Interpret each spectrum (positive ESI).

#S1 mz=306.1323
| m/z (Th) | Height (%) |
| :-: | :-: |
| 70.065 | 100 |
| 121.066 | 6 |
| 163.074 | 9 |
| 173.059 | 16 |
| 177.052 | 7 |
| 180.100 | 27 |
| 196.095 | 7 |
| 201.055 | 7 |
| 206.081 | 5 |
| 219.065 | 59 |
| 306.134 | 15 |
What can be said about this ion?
Best ion formula, uncertain: C16H20NO5+. A better scan would help confirm this. (p = 0.82). Eluted at 0.9 min.
Possible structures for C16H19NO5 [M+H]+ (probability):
nesocodin (oxo-form), COC1=CC(=CC=CN2CCCC2C(=O)O)C=C(OC)C1=O 0.10
none of these 0.90
Fragment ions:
306.134 C16H20NO5+ (precursor)
219.065 C12H11O4+ loss of C4H9NO
206.081 C11H12NO3+
201.055 C12H9O3+
196.095 C10H14NO3+
180.100 C10H14NO2+
177.052 C10H9O3+
173.059 C11H9O2+
163.074 C10H11O2+
121.066 C8H9O+
70.065 C4H8N+

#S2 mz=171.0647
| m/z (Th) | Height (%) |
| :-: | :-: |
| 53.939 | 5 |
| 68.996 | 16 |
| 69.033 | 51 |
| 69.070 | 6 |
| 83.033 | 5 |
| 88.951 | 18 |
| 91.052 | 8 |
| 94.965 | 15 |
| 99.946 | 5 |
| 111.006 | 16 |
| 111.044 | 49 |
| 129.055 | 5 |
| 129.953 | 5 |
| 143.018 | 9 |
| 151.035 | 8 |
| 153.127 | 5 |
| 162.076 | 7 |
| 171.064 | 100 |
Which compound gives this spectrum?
Ion C8H11O4+, likely [M+H]+ of C8H10O4; structure open. (p = 0.78). Eluted at 0.9 min.
Possible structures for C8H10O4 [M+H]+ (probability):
[(1E,3E)-4-acetyloxybuta-1,3-dienyl] acetate, CC(=O)OC=CC=COC(C)=O 0.15
4-acetyloxybut-2-ynyl acetate, CC(=O)OCC#CCOC(C)=O 0.05
methyl 1-hydroxy-6-oxocyclohex-2-ene-1-carboxylate, COC(=O)C1(O)C=CCCC1=O 0.04
none of these 0.76
Fragment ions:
171.064 C8H11O4+ (precursor)
129.055 C6H9O3+ loss of C2H2O
111.044 C6H7O2+ loss of C2H4O2
111.006 C5H3O3+ loss of C3H8O
69.070 C5H9+
69.033 C4H5O+
68.996 C3HO2+

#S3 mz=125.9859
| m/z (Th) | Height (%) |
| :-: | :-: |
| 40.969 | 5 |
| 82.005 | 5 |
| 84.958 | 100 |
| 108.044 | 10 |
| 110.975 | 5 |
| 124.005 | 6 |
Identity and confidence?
Likely inorganic or metal-containing ion. A better scan would help confirm this. (p = 0.78). Eluted at 0.8 min.

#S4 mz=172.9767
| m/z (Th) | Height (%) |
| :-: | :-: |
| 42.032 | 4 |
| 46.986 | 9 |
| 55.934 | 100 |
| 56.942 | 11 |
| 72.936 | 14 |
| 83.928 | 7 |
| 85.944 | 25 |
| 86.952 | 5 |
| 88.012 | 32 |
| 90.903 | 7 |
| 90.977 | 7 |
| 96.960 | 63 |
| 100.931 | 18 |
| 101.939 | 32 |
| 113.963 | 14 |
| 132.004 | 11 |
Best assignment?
Likely inorganic or metal-containing ion. (p = 0.80). Eluted at 0.8 min.

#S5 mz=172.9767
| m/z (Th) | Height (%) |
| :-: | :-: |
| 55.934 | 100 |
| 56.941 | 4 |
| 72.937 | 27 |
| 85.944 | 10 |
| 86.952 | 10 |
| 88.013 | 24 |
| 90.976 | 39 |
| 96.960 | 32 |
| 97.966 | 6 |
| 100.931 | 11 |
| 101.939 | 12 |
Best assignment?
Likely inorganic or metal-containing ion. (p = 0.80). Eluted at 0.8 min.

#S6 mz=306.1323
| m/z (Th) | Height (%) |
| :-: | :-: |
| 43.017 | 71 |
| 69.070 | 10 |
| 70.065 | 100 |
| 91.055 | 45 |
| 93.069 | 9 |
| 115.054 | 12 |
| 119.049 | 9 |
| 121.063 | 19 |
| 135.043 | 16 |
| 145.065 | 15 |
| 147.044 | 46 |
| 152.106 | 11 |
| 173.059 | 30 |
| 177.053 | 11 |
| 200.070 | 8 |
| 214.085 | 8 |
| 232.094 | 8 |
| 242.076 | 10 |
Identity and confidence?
Best ion formula, uncertain: C16H20NO5+. (p = 0.83). Eluted at 0.9 min.
Possible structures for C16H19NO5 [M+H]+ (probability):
nesocodin (oxo-form), COC1=CC(=CC=CN2CCCC2C(=O)O)C=C(OC)C1=O 0.14
none of these 0.86
Fragment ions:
232.094 C13H14NO3+ loss of C3H6O2
214.085 C13H12NO2+ loss of C3H8O3
200.070 C12H10NO2+
177.053 C10H9O3+
173.059 C11H9O2+
152.106 C9H14NO+
147.044 C9H7O2+
145.065 C10H9O+
135.043 C8H7O2+
121.063 C8H9O+
119.049 C8H7O+
115.054 C9H7+
93.069 C7H9+
91.055 C7H7+
70.065 C4H8N+
69.070 C5H9+
43.017 C2H3O+

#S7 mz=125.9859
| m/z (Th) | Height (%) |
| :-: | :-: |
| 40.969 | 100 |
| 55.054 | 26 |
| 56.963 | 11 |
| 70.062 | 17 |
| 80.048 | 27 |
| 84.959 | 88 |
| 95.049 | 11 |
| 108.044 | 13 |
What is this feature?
Likely inorganic or metal-containing ion. (p = 0.80). Eluted at 0.9 min.

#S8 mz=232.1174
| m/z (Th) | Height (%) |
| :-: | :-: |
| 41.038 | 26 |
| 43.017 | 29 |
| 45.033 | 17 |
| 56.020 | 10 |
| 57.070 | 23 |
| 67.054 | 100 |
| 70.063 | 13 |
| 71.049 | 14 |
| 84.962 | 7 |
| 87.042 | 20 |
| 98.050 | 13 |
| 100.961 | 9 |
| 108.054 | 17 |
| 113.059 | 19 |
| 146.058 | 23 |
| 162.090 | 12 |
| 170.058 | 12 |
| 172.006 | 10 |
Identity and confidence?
Ion formula C10H18NO5+; adduct and structure open. A better scan would help confirm this. (p = 0.98). Eluted at 0.8 min.
Fragment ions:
113.059 C6H9O2+
87.042 C4H7O2+
71.049 C4H7O+
67.054 C5H7+
57.070 C4H9+
45.033 C2H5O+
43.017 C2H3O+
41.038 C3H5+

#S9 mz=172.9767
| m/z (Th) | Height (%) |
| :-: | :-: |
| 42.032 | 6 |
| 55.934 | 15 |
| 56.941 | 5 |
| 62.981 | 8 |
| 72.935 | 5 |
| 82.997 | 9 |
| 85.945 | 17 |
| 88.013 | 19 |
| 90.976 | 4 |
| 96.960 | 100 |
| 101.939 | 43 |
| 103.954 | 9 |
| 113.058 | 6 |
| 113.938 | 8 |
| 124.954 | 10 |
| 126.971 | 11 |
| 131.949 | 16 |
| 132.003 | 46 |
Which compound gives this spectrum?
Likely inorganic or metal-containing ion. (p = 0.80). Eluted at 0.9 min.

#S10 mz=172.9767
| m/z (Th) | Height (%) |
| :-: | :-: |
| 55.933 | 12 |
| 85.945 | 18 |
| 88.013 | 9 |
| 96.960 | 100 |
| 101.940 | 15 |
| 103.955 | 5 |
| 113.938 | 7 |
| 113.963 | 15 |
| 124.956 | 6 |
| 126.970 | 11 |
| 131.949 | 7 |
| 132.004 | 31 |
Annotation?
Likely inorganic or metal-containing ion. (p = 0.80). Eluted at 0.8 min.

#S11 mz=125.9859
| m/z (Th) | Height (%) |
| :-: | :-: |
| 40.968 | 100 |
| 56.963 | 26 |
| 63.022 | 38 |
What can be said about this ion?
Likely inorganic or metal-containing ion. A better scan would help confirm this. (p = 0.72). Eluted at 0.9 min.

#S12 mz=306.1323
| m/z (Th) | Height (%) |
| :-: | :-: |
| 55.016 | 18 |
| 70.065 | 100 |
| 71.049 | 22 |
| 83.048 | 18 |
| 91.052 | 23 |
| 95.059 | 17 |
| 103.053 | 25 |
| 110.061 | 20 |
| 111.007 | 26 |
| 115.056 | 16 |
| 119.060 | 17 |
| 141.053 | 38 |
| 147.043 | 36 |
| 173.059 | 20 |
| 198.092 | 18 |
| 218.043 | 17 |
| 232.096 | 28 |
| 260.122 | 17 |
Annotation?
Best ion formula, uncertain: C16H20NO5+. (p = 0.72). Eluted at 0.9 min.
Possible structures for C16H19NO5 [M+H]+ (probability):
Rohitukine, Cc1cc(=O)c2c(O)cc(O)c(C3CCN(C)CC3O)c2o1 0.05
nesocodin (oxo-form), COC1=CC(=CC=CN2CCCC2C(=O)O)C=C(OC)C1=O 0.05
none of these 0.90
Fragment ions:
232.096 C13H14NO3+ loss of C3H6O2
218.043 C11H8NO4+ loss of C5H12O
198.092 C13H12NO+
173.059 C11H9O2+
147.043 C9H7O2+
141.053 C7H9O3+
111.007 C5H3O3+
110.061 C6H8NO+
103.053 C8H7+
83.048 C5H7O+
71.049 C4H7O+
70.065 C4H8N+
55.016 C3H3O+

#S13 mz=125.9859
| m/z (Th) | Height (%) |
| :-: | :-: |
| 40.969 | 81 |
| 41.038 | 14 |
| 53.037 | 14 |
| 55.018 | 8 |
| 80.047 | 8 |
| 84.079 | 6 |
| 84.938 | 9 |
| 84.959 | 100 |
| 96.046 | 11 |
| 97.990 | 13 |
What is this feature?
Likely inorganic or metal-containing ion. (p = 0.80). Eluted at 0.8 min.

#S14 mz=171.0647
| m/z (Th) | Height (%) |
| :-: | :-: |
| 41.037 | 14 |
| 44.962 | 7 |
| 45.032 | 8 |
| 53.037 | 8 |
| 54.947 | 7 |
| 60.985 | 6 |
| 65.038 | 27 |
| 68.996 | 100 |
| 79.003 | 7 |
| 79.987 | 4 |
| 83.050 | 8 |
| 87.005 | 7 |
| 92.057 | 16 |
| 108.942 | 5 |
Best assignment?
Ion C8H11O4+, likely [M+H]+ of C8H10O4; structure open. (p = 0.88). Eluted at 0.9 min.
Possible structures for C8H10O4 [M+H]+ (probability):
methyl 4-cyclopropyl-2,4-dioxobutanoate, COC(=O)C(=O)CC(=O)C1CC1 0.07
methyl 2-hydroxy-4-oxocyclohex-2-ene-1-carboxylate, COC(=O)C1CCC(=O)C=C1O 0.05
methyl 2,6-dioxocyclohexane-1-carboxylate, COC(=O)C1C(=O)CCCC1=O 0.03
none of these 0.85
Fragment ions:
83.050 C5H7O+ loss of C3H4O3
79.003 CH3O4+ loss of C7H8
68.996 C3HO2+
65.038 C5H5+
53.037 C4H5+
45.032 C2H5O+
41.037 C3H5+

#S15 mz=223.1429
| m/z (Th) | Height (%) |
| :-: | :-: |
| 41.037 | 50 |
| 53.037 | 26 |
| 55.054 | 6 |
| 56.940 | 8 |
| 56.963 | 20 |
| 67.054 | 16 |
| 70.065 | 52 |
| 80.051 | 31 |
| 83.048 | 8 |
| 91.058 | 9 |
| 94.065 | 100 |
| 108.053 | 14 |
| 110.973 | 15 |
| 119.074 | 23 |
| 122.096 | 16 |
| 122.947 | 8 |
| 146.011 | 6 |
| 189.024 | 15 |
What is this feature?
Ion formula C12H19N2O2+; adduct and structure open. A better scan would help confirm this. (p = 0.97). Eluted at 0.8 min.
Fragment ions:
122.096 C8H12N+
94.065 C6H8N+
83.048 C5H7O+
80.051 C5H6N+
70.065 C4H8N+
67.054 C5H7+
55.054 C4H7+
53.037 C4H5+
41.037 C3H5+

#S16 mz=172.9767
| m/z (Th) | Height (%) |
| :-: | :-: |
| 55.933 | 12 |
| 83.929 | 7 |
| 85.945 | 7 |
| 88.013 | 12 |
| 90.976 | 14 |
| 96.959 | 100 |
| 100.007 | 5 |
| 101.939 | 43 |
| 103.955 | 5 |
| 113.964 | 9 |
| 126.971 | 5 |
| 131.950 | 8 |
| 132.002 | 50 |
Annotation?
Likely inorganic or metal-containing ion. (p = 0.80). Eluted at 0.8 min.

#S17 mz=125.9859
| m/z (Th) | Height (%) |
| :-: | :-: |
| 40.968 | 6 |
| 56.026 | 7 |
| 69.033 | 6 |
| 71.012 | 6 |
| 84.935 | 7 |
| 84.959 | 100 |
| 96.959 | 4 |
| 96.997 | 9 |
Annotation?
Likely inorganic or metal-containing ion. (p = 0.80). Eluted at 0.9 min.

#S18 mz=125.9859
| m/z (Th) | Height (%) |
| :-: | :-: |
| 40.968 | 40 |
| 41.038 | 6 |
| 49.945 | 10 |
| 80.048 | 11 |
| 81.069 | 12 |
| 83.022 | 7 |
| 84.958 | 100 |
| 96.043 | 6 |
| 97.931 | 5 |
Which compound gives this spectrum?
Likely inorganic or metal-containing ion. (p = 0.80). Eluted at 0.8 min.

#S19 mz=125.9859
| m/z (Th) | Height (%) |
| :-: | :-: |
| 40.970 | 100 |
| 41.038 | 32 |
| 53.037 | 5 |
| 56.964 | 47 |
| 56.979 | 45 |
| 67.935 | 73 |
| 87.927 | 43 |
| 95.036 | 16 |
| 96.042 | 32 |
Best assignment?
Likely inorganic or metal-containing ion. A better scan would help confirm this. (p = 0.65). Eluted at 0.8 min.

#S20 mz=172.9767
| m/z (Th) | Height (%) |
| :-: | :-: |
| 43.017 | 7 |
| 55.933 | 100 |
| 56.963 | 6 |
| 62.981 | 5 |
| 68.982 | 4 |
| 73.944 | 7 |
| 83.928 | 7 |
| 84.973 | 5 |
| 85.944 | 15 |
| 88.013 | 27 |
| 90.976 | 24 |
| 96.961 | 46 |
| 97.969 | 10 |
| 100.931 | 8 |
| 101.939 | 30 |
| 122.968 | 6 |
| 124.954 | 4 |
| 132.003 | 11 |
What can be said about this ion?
Likely inorganic or metal-containing ion. (p = 0.80). Eluted at 0.9 min.

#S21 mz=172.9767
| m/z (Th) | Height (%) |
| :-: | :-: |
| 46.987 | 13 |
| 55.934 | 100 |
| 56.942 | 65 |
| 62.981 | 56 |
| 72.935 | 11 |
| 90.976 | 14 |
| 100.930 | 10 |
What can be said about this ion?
Likely inorganic or metal-containing ion. (p = 0.80). Eluted at 0.9 min.

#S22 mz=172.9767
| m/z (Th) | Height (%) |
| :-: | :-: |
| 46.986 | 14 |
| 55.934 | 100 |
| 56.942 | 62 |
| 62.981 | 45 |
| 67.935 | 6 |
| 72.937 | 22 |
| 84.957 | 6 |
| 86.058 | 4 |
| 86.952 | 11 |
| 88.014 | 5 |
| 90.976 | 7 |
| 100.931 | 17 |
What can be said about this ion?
Likely inorganic or metal-containing ion. (p = 0.80). Eluted at 0.8 min.

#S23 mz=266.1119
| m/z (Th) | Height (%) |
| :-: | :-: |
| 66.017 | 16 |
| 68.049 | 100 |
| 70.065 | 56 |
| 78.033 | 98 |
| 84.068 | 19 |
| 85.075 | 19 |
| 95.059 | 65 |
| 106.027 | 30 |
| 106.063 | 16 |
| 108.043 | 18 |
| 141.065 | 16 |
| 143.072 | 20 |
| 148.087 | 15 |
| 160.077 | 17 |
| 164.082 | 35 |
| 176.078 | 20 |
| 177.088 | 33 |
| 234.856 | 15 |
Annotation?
Best ion formula, uncertain: C12H16N3O4+. A better scan would help confirm this. (p = 0.71). Eluted at 0.8 min.
Fragment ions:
177.088 C6H13N2O4+ loss of C6H3N
164.082 C8H10N3O+
160.077 C10H10NO+
148.087 C8H10N3+
143.072 C7H11O3+
141.065 C6H9N2O2+
108.043 C6H6NO+
106.027 C6H4NO+
95.059 C5H7N2+
85.075 C4H9N2+
78.033 C5H4N+
70.065 C4H8N+
68.049 C4H6N+

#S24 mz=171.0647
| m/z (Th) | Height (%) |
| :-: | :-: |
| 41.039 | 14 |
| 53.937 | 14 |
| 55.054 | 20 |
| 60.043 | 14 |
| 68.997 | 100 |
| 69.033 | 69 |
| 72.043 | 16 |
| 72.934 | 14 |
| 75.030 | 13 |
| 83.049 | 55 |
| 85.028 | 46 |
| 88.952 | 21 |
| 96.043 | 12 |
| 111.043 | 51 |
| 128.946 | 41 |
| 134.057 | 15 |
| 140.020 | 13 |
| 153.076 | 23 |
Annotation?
Ion C8H11O4+, likely [M+H]+ of C8H10O4; structure open. (p = 0.86). Eluted at 0.9 min.
Possible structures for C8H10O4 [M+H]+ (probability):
CC(=O)OC1=C(C)OC(C)C1=O 0.13
(6-methyl-5-oxo-2H-pyran-6-yl) acetate, CC(=O)OC1(C)OCC=CC1=O 0.05
dimethyl 2-methylidenecyclopropane-1,1-dicarboxylate, C=C1CC1(C(=O)OC)C(=O)OC 0.05
COc1coc(C(C)=O)c1OC 0.03
none of these 0.74
Fragment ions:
111.043 C6H7O2+ loss of C2H4O2
85.028 C4H5O2+ loss of C4H6O2
83.049 C5H7O+ loss of C3H4O3
69.033 C4H5O+
68.997 C3HO2+
55.054 C4H7+
41.039 C3H5+

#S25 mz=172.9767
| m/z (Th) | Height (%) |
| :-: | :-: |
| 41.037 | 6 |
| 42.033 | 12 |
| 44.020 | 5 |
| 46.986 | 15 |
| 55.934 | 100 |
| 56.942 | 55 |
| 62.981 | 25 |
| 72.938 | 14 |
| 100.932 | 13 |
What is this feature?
Likely inorganic or metal-containing ion. (p = 0.80). Eluted at 0.8 min.

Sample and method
Organism: Penicillium atrosanguineum
MS platform: 6545 Q-TOF LC/MS
Strain: 34669
Medium: MEA-OX
Genotype: wild type
Time: 11 days
Extract: methanol 1:1
Dataset: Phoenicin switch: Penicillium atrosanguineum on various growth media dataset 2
